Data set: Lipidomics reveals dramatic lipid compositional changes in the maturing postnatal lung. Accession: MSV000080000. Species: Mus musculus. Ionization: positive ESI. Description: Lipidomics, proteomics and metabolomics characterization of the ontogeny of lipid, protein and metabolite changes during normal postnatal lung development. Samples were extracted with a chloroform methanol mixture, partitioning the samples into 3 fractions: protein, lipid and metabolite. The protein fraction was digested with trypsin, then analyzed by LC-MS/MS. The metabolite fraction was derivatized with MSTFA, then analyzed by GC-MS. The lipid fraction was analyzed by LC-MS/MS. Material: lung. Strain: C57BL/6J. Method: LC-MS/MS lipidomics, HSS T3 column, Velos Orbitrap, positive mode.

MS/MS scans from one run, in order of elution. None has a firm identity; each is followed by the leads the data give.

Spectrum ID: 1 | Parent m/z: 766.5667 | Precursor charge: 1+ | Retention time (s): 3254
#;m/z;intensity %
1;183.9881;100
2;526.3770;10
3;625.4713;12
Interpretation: Tentative composition C44H81NO7P+.

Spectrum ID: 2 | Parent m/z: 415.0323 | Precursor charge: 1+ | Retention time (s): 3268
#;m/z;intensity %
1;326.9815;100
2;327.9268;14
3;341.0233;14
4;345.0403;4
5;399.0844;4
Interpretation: Reads as inorganic or metal-containing ion.

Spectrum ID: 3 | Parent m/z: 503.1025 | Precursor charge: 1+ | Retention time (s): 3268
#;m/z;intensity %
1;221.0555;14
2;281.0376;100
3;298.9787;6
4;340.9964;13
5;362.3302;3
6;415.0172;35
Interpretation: Reads as siloxane background ion. This scan alone may not settle the call.

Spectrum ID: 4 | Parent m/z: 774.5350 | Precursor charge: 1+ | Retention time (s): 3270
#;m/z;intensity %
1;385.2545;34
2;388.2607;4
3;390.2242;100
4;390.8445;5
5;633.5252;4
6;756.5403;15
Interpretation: Tentative composition C45H77NO7P+.

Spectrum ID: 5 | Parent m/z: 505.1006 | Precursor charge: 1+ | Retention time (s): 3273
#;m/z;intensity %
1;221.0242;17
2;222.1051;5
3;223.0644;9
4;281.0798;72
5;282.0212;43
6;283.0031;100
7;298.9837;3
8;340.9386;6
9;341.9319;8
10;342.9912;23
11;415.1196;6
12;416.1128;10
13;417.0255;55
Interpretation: Reads as siloxane background ion. This scan alone may not settle the call.

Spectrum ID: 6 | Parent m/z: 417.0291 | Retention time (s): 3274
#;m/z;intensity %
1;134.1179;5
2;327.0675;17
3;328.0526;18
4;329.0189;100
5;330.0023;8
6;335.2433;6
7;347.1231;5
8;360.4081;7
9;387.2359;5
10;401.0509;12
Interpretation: Reads as inorganic or metal-containing ion. This scan alone may not settle the call.

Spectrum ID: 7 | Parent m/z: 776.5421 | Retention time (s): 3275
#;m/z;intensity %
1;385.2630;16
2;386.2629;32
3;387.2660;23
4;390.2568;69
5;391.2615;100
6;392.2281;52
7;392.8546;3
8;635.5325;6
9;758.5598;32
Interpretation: Tentative composition C45H77NO7P+. The selected precursor is its M+2 isotope peak.

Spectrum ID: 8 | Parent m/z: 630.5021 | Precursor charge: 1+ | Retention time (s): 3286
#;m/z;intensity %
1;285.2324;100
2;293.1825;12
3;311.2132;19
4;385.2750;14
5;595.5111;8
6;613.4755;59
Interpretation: The ion is C39H68NO5+. This scan alone may not settle the call.

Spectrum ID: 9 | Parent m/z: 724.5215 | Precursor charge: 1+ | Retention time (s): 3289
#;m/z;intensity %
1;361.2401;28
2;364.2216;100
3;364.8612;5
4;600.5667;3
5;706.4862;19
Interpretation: Tentative composition C41H75NO7P+. Likely class: Glycerophospholipids. This scan alone may not settle the call.
Peak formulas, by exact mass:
- 364.2216 = C17H35NO5P+
- 706.4862 = C41H71O7P+•

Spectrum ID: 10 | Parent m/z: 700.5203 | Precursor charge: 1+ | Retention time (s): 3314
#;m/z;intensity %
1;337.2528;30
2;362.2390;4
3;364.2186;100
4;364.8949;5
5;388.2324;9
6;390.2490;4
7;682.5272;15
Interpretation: The ion is C39H75NO7P+. This scan alone may not settle the call.

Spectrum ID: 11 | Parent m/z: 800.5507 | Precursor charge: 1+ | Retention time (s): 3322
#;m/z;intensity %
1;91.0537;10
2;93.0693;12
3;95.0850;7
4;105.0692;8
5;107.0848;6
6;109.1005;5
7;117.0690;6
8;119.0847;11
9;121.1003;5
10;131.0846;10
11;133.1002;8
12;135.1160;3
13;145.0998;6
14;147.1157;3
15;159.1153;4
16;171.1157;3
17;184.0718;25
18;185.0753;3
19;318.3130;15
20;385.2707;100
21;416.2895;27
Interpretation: Tentative composition C47H79NO7P+.
Peak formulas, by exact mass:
- 91.0537 = C7H7+
- 93.0693 = C7H9+
- 95.0850 = C7H11+
- 105.0692 = C8H9+
- 107.0848 = C8H11+
- 109.1005 = C8H13+
- 117.0690 = C9H9+
- 119.0847 = C9H11+
- 121.1003 = C9H13+
- 131.0846 = C10H11+
- 133.1002 = C10H13+
- 145.0998 = C11H13+
- 159.1153 = C12H15+
- 184.0718 = C5H15NO4P+
- 318.3130 = C22H40N+
- 385.2707 = C25H37O3+
- 416.2895 = C22H43NO4P+

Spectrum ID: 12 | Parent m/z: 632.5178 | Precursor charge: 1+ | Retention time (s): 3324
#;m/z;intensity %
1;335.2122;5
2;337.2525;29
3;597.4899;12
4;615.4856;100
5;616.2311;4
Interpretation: The ion is C39H70NO5+. This scan alone may not settle the call.

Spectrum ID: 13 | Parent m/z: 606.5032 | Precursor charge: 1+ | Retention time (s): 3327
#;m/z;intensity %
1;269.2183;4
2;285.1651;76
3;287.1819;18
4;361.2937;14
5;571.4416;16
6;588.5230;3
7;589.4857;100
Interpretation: Tentative composition C37H68NO5+.

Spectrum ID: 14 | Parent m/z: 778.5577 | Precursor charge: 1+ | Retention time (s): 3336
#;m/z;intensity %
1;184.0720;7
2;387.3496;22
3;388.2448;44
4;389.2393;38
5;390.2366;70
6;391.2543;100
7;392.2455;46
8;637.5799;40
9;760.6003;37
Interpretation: Tentative composition C45H79NO7P+. Likely class: Glycerophospholipids. The selected precursor is its M+2 isotope peak.

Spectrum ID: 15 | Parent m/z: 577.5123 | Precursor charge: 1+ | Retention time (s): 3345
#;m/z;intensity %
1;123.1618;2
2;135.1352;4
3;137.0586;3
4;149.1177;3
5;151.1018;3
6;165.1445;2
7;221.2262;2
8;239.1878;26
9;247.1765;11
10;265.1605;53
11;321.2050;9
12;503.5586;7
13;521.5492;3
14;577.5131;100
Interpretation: The ion is C37H69O4+. This scan alone may not settle the call.

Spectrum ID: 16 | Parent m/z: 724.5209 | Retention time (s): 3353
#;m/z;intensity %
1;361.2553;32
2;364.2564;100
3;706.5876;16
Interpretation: Tentative composition C41H75NO7P+. Some main peaks are unassigned, so the spectrum may be mixed.

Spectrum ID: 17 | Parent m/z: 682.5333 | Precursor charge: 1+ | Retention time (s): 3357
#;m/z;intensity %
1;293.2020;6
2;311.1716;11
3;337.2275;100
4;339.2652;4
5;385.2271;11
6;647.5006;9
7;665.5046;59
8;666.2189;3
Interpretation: The ion is C43H72NO5+. This scan alone may not settle the call.

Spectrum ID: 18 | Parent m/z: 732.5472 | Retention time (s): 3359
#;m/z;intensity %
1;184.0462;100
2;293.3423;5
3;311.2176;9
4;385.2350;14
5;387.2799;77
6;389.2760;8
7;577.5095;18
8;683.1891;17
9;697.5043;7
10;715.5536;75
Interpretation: Tentative composition C40H79NO8P+.

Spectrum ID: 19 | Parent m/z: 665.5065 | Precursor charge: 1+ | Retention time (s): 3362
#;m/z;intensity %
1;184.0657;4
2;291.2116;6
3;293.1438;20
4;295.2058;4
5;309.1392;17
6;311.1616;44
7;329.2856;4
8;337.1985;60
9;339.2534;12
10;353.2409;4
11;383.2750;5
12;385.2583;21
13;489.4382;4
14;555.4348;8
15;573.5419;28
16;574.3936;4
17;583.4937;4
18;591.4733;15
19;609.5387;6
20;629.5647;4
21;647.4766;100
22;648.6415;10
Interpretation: The ion is C43H69O5+. This scan alone may not settle the call.

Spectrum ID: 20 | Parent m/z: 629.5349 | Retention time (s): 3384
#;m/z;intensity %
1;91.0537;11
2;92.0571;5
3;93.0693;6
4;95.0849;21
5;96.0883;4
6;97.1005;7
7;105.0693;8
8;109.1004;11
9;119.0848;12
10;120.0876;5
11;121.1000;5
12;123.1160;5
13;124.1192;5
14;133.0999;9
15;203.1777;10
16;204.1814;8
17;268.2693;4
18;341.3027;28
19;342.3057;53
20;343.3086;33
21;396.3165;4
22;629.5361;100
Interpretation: Tentative composition C41H71O4+. The selected precursor is its M+2 isotope peak.

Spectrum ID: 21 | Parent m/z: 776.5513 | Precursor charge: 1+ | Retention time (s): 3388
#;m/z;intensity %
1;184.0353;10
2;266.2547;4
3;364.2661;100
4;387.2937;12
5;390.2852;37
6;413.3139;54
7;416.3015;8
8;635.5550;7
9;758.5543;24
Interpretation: Tentative composition C45H79NO7P+. This scan alone may not settle the call.

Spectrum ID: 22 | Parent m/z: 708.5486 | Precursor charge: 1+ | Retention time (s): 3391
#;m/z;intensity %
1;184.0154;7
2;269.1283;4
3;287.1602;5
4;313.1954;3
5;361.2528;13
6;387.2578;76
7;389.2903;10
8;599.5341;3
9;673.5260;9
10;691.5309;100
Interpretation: The ion is C45H74NO5+. This scan alone may not settle the call.
